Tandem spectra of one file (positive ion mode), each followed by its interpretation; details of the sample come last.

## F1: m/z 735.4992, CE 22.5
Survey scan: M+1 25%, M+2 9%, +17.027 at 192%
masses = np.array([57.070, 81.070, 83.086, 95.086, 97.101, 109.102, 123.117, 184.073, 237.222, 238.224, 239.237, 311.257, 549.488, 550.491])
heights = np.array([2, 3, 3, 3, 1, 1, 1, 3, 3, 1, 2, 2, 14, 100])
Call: The ion is C38H73NO10P+. The selected precursor is its M+1 isotope peak. Elutes at 417 s.

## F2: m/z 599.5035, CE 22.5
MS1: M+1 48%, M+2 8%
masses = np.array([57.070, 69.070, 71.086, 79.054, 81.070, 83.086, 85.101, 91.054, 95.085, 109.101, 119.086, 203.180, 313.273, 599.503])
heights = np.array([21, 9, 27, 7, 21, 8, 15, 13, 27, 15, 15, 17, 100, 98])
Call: Tentative composition C39H67O4+. Elutes at 412 s.
Peak formulas, by exact mass: 57.070 C4H9+; 69.070 C5H9+; 71.086 C5H11+; 79.054 C6H7+; 81.070 C6H9+; 83.086 C6H11+; 85.101 C6H13+; 91.054 C7H7+; 95.085 C7H11+; 109.101 C8H13+; 119.086 C9H11+; 203.180 C15H23+; 313.273 C19H37O3+; 599.503 precursor

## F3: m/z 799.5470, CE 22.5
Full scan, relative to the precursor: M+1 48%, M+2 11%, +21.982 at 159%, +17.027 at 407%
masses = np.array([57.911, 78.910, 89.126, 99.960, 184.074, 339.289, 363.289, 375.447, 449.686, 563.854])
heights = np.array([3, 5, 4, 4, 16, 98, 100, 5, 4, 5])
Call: Tentative composition C44H80O10P+. This ion alone may not settle the call. Confidence 0.60. Elutes at 408 s.
Peak formulas, by exact mass: 184.074 C9H12O4+•; 339.289 C21H39O3+; 363.289 C23H39O3+

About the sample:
Sample origin: Homo sapiens
Acquired on: Thermo Q Exactive Orbitrap
Sample: time: 24 h; strain: HepG2; material: HepG2 cells; method: Reversed phase; Acquity CSH C18 (100 x 2.1mm, 1.7um); treatment: untreated control; variable: Control
Project: Monophasic lipidomics extraction in cancer cell line
Accession: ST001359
